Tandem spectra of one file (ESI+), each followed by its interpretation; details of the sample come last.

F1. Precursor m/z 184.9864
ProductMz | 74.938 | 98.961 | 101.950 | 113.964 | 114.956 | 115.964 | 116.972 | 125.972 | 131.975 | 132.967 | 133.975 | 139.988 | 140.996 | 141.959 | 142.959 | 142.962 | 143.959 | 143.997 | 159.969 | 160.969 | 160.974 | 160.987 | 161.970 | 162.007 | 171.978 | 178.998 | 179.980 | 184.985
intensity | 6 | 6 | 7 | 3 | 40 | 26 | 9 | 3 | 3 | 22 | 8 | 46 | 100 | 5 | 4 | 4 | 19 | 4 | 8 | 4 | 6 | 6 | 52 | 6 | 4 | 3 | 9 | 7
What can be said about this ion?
Reads as inorganic or metal-containing ion. (p = 0.80). Eluted at 2282 s.

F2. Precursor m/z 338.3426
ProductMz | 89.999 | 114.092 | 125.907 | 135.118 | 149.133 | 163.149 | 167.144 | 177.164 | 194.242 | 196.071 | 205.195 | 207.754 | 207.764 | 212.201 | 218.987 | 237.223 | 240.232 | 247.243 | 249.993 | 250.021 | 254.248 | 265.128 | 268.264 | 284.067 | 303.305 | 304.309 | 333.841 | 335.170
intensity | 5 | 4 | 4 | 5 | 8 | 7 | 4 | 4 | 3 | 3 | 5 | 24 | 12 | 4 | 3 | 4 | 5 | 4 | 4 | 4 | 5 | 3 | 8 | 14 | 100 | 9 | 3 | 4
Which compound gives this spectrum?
Tentative composition C22H44NO+. (p = 0.87). Eluted at 2243 s.
Fragment ions: 135.118 C10H15+; 149.133 C11H17+; 163.149 C12H19+; 212.201 C13H26NO+; 237.223 C16H29O+; 240.232 C15H30NO+ (loss of C7H14); 254.248 C16H32NO+ (loss of C6H12); 268.264 C17H34NO+ (loss of C5H10); 303.305 C22H39+ (loss of H2O + NH3)

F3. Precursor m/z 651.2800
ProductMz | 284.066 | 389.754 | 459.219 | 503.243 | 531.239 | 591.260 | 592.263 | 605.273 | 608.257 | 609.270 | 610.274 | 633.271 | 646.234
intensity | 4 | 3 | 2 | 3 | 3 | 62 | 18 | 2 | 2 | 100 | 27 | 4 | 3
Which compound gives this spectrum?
Tentative formulas, best first: C34H44NaO11+ (score 0.55, explains 70%). Top candidate: [M+Na]+ of C34H44O11. Losses from the precursor: C2H2O to 609.270. Eluted at 2115 s.

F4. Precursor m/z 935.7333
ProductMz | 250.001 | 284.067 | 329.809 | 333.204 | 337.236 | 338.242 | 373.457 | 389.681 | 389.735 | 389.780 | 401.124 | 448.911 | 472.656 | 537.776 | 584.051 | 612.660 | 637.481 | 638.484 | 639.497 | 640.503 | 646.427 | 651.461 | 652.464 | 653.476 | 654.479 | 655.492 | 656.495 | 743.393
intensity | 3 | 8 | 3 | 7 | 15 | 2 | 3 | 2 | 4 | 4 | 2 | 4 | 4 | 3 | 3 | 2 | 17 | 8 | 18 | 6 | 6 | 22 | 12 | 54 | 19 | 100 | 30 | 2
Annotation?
Tentative composition C57H100NaO8+. Eluted at 1992 s.
Fragment ions: 333.204 C18H30NaO4+; 337.236 C18H34NaO4+; 637.481 C39H66NaO5+; 639.497 C39H68NaO5+; 651.461 C39H64NaO6+; 653.476 C39H66NaO6+; 655.492 C39H68NaO6+

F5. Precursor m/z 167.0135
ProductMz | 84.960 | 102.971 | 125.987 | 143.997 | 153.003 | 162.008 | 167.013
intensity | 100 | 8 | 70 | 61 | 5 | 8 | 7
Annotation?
Reads as inorganic or metal-containing ion. (p = 0.80). Eluted at 2276 s.

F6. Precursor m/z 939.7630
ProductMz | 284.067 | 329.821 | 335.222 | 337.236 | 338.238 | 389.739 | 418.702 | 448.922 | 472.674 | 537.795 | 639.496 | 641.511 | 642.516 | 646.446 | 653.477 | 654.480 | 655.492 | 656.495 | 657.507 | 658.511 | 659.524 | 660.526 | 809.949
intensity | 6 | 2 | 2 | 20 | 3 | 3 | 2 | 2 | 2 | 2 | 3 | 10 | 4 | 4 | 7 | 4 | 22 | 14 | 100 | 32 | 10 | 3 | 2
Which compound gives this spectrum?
Tentative composition C57H104NaO8+. Eluted at 1987 s.
Fragment ions: 337.236 C18H34NaO4+; 641.511 C39H70NaO5+; 653.477 C39H66NaO6+; 655.492 C39H68NaO6+; 657.507 C39H70NaO6+

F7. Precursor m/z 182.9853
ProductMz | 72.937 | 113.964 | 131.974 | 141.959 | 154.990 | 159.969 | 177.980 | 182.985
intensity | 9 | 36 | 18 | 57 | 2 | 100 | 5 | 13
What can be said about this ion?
Reads as inorganic or metal-containing ion. (p = 0.80). Eluted at 2300 s.

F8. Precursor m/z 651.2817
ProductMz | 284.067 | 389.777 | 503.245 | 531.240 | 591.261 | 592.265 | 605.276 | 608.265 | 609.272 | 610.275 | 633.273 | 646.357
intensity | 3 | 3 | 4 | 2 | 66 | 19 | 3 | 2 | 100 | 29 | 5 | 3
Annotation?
Tentative formulas, best first: C34H44NaO11+ (score 0.09, explains 72%). Losses from the precursor: C2H2O to 609.272, C2H4O2 to 591.261. Eluted at 2213 s.

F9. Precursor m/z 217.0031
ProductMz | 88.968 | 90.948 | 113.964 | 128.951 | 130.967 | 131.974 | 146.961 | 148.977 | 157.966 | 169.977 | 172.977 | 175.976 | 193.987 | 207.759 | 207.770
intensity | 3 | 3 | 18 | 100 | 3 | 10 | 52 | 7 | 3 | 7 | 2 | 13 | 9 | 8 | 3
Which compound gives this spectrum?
Reads as inorganic or metal-containing ion. (p = 0.80). Eluted at 2346 s.

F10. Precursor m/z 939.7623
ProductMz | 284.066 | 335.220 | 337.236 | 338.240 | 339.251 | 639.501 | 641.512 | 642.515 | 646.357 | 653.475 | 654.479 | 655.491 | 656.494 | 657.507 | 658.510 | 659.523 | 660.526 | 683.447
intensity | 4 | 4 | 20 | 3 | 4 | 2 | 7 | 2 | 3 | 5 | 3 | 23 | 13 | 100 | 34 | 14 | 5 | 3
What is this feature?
Tentative composition C57H104NaO8+. Eluted at 1940 s.
Fragment ions: 337.236 C18H34NaO4+; 641.512 C39H70NaO5+; 653.475 C39H66NaO6+; 655.491 C39H68NaO6+; 657.507 C39H70NaO6+

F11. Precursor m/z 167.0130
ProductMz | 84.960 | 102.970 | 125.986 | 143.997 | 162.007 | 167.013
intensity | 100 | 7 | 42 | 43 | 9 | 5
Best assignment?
Reads as inorganic or metal-containing ion. (p = 0.80). Eluted at 2354 s.

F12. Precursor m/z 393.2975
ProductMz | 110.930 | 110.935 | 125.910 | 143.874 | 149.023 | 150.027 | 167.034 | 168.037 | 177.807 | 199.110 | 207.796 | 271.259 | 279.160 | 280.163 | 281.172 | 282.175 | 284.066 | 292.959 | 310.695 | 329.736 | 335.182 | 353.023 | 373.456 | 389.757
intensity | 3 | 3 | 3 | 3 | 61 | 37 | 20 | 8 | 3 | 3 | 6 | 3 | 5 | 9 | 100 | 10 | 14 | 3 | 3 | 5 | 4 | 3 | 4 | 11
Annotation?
Tentative composition C22H42NaO4+. A better scan would help confirm this. Eluted at 2064 s.

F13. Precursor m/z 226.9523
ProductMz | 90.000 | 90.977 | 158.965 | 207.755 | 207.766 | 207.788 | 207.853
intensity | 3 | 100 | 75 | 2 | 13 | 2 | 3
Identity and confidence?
Reads as inorganic or metal-containing ion. (p = 0.65). Eluted at 2263 s.

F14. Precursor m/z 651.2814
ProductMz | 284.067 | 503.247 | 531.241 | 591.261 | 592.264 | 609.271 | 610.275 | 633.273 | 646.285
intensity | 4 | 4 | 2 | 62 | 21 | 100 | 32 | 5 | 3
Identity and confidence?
Tentative formulas, best first: C34H44NaO11+ (score 0.31, explains 73%). Losses from the precursor: C2H2O to 609.271, C2H4O2 to 591.261. Eluted at 2173 s.

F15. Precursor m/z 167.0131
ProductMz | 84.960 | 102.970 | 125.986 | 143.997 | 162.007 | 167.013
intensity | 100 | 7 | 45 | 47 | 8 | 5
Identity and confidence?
Reads as inorganic or metal-containing ion. (p = 0.80). Eluted at 2311 s.

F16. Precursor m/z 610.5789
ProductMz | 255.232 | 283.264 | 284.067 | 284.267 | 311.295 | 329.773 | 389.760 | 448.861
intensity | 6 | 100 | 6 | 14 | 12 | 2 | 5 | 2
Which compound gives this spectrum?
Tentative formulas, best first: C38H76NO4+ (score 0.38, explains 40%). Eluted at 2215 s.

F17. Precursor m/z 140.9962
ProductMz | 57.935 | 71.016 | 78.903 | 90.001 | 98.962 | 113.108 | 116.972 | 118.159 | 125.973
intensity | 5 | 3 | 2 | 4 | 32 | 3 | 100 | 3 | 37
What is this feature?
Reads as inorganic or metal-containing ion. (p = 0.80). Eluted at 2277 s.

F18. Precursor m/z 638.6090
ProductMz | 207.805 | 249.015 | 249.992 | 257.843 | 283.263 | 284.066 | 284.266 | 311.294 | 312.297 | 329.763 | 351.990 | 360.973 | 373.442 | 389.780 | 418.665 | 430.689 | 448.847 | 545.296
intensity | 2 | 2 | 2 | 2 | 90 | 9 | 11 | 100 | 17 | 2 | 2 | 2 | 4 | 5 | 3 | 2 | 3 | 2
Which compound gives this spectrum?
Tentative formulas, best first: C40H80NO4+ (score 0.45, explains 36%). Eluted at 2098 s.

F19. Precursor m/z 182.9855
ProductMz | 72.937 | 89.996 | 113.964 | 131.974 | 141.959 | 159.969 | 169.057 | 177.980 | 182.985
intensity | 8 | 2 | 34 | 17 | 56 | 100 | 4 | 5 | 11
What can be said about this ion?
Reads as inorganic or metal-containing ion. (p = 0.80). Eluted at 2362 s.

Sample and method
Sample origin: Clavibacter michiganensis
Strain: KRD186
Data set: Awakening ancient polar Actinobacteria: diversity, evolution and specialized metabolite potential
